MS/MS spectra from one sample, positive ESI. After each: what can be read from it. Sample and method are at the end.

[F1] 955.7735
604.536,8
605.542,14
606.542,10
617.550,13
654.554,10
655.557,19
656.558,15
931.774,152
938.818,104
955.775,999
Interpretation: The ion is C61H104NaO6+. This ion alone may not settle the call. It comes off at 629 s.

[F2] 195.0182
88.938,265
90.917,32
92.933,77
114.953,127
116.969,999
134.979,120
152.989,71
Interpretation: Likely inorganic or metal-containing ion. Confidence 0.80. It comes off at 737 s.

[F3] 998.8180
649.517,34 (C43H69O4+)
651.535,67 (C43H71O4+)
653.548,96 (C43H73O4+)
677.549,38 (C45H73O4+)
699.534,24 (C47H71O4+)
954.758,145 (C62H100NO6+ (loss of C3H8))
963.811,126 (C65H105NO4+•)
968.831,161
981.788,44 (C65H105O6+ (loss of NH3))
998.817,999 (C65H108NO6+ precursor)
Interpretation: The ion is C65H108NO6+. Confidence 0.94. It comes off at 614 s.

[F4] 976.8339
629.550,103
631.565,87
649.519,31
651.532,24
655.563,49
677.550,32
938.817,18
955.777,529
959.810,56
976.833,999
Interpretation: Tentative composition C63H110NO6+. It comes off at 630 s.

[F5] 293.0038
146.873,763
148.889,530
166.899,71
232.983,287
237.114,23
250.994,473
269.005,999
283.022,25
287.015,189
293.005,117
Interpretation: Mass differences fit C2H2O to 250.994, C2H4O2 to 232.983. No formula scored well. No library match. It comes off at 787 s.

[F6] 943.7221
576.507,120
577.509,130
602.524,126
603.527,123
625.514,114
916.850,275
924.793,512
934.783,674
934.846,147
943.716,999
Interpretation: Tentative composition C59H100KO6+. This ion alone may not settle the call. It comes off at 612 s.

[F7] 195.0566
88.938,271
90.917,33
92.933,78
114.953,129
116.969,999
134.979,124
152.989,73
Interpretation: Likely inorganic or metal-containing ion. Confidence 0.80. It comes off at 760 s.

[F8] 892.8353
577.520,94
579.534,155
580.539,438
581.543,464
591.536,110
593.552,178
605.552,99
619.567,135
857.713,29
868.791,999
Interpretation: The ion is C56H110NO6+. It comes off at 654 s.

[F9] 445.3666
139.075,71 (C8H11O2+)
289.291,71 (C21H37+)
307.300,92 (C21H39O+)
341.020,36
359.030,139
417.373,60 (C28H49O2+ (loss of CO))
427.357,79 (C29H47O2+ (loss of H2O))
428.310,52
429.090,83
445.368,999 (C29H49O3+ precursor)
Interpretation: Tentative composition C29H49O3+. Confidence 0.53. It comes off at 706 s.

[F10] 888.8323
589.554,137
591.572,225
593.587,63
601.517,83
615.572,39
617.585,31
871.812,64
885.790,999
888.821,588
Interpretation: Tentative composition C57H110NO5+. This ion alone may not settle the call. Some main peaks are unassigned, so the spectrum may be mixed. It comes off at 661 s.

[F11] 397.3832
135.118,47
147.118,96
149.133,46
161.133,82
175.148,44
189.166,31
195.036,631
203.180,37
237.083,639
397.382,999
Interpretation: Low-mass fragments fit 161.133 C12H17+, 149.133 C11H17+, 147.118 C11H15+, 135.118 C10H15+. No formula scored well. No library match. It comes off at 673 s.

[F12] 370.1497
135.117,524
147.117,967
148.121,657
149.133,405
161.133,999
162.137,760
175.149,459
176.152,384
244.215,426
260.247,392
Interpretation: Low-mass fragments fit 161.133 C12H17+, 149.133 C11H17+, 147.117 C11H15+, 135.117 C10H15+. No formula scored well. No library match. It comes off at 655 s.

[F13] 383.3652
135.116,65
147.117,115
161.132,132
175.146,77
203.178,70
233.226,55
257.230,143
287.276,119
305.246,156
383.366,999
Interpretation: Tentative composition C28H47+. This scan alone may not settle the call. It comes off at 634 s.

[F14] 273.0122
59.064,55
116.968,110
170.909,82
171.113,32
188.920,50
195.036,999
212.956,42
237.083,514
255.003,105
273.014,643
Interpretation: Likely inorganic or metal-containing ion. This scan alone may not settle the call. Confidence 0.65. It comes off at 774 s.

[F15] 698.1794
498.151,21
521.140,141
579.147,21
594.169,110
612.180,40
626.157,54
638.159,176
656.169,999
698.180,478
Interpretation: Mass differences fit C2H2O to 656.169, C2H4O2 to 638.159. No formula scored well. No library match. It comes off at 745 s.

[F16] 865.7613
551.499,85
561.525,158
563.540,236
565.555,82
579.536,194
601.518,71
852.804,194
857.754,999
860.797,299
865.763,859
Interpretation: The ion is C55H102NaO5+. This ion alone may not settle the call. Some main peaks are unassigned, so the spectrum may be mixed. It comes off at 646 s.

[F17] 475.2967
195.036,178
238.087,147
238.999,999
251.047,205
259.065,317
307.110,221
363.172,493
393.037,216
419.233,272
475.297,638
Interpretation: Tentative composition C28H44O4P+. This spectrum alone may not be enough to confirm it. It comes off at 719 s.

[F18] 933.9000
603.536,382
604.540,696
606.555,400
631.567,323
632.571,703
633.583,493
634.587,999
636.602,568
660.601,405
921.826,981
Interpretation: Tentative composition C59H117N2O5+. This ion alone may not settle the call. It comes off at 662 s.

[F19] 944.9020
601.520,29
603.534,34 (C39H71O4+)
617.586,272 (C41H77O3+)
629.550,95
643.602,95 (C43H79O3+)
645.618,303 (C43H81O3+)
647.634,794 (C43H83O3+)
671.633,69 (C45H83O3+)
927.875,183 (C61H115O5+ (loss of NH3))
944.898,999 (C61H118NO5+ precursor)
Interpretation: Tentative composition C61H118NO5+. It comes off at 687 s.

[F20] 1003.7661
575.501,68
601.517,288
623.501,44
625.517,130
627.534,365
649.518,168
651.531,137 (C41H72NaO4+)
931.774,144
948.802,547
1003.771,999 (C65H104NaO6+ precursor)
Interpretation: Tentative composition C65H104NaO6+. This ion alone may not settle the call. Confidence 0.79. It comes off at 612 s.

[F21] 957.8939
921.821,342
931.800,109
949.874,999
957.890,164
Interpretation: Tentative composition C61H117N2O5+. This ion alone may not settle the call. Some main peaks are unassigned, so the spectrum may be mixed. It comes off at 675 s.

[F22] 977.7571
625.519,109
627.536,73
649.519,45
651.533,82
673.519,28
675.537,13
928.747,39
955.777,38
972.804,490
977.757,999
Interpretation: Tentative composition C63H102NaO6+. It comes off at 609 s.

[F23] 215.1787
91.059,64
131.964,95
133.103,55
145.100,116 (C11H13+ (loss of C5H10))
154.978,170
159.118,100 (C12H15+ (loss of C4H8))
161.133,999 (C12H17+ (loss of C4H6))
171.116,42 (C13H15+ (loss of C3H8))
173.130,88
215.178,645 (C16H23+ precursor)
Interpretation: Tentative composition C16H23+. Confidence 0.57. It comes off at 630 s.

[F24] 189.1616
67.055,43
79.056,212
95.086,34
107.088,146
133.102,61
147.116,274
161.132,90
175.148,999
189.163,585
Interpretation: Low-mass fragments fit 161.132 C12H17+, 147.116 C11H15+. No formula scored well. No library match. It comes off at 633 s.

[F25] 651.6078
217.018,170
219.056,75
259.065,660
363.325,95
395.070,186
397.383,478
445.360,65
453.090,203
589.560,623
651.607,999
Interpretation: Tentative composition C45H79O2+. Some main peaks are unassigned, so the spectrum may be mixed. It comes off at 651 s.

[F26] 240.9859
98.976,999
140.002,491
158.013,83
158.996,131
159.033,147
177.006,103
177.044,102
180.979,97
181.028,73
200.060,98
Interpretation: Likely metal adduct ion. Confidence 0.51. It comes off at 829 s.

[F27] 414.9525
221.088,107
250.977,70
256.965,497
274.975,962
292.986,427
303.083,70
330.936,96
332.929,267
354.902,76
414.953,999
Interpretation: Likely inorganic or metal-containing ion. Confidence 0.80. It comes off at 826 s.

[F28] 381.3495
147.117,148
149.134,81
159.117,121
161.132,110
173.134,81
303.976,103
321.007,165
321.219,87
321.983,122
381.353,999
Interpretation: Low-mass fragments fit 173.134 C13H17+, 159.117 C12H15+, 149.134 C11H17+, 147.117 C11H15+. No formula scored well. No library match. It comes off at 653 s.

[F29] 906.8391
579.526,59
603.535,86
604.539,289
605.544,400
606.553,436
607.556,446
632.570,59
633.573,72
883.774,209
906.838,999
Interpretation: The ion is C57H110NO6+. What was isolated is the M+2 isotope of that ion. It comes off at 648 s.

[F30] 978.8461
601.519,115 (C39H69O4+)
603.533,164 (C39H71O4+)
605.549,65 (C39H73O4+)
627.535,67 (C41H71O4+)
629.550,304 (C41H73O4+)
631.565,391 (C41H75O4+)
655.565,50 (C43H75O4+)
928.829,62 (C59H110NO6+ (loss of C4H2))
961.822,52 (C63H109O6+ (loss of NH3))
978.848,999 (C63H112NO6+ precursor)
Interpretation: Ion C63H112NO6+, likely [M+NH4]+ of C63H108O6; structure open. Confidence 0.87. It comes off at 640 s.

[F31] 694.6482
305.246,41
397.384,999 (C29H49+)
579.535,94
673.590,493
694.650,273 (C47H84NO2+ precursor)
Interpretation: Likely SE 29:1/18:2, CCCCCC=CCC=CCCCCCCCC(=O)OC1CCC2(C)C(=CCC3C2CCC2(C)C(C(C)CCC(CC)C(C)C)CCC32)C1 or a close isomer (C47H80O2, [M+NH4]+). Likely class: Steroids and steroid derivatives. Confidence 0.87. It comes off at 653 s.
Ranked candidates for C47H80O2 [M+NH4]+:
SE 29:1/18:2, CCCCCC=CCC=CCCCCCCCC(=O)OC1CCC2(C)C(=CCC3C2CCC2(C)C(C(C)CCC(CC)C(C)C)CCC32)C1 0.43
CCCCCC1CC1CC1CC1CCCCCCCC(=O)OC1CCC2(C)C(=CCC3C2CCC2(C)C(C(C)CCCC(C)C)CCC32)C1 0.09
something else 0.48

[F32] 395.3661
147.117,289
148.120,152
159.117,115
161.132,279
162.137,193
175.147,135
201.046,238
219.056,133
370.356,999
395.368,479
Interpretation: Low-mass fragments fit 161.132 C12H17+, 159.117 C12H15+, 147.117 C11H15+. No formula scored well. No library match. It comes off at 655 s.

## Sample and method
Organism: Mus musculus
Study design: Agouti mouse dams were fed control, Mediterranean or western diets before and during pregnancy and lactation. Plasma lipidomics of offspring at about 10 months of age tests whether prenatal diet changes lipid composition and metabolic risk.
Treatment: Mediterranean diet (maternal)
Method: QTOF positive mode
Material: plasma
Time: 10.1 months of age
Data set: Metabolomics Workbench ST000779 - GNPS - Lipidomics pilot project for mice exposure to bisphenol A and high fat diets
Keywords: Metabolomics Workbench, ST000779, MS analysis
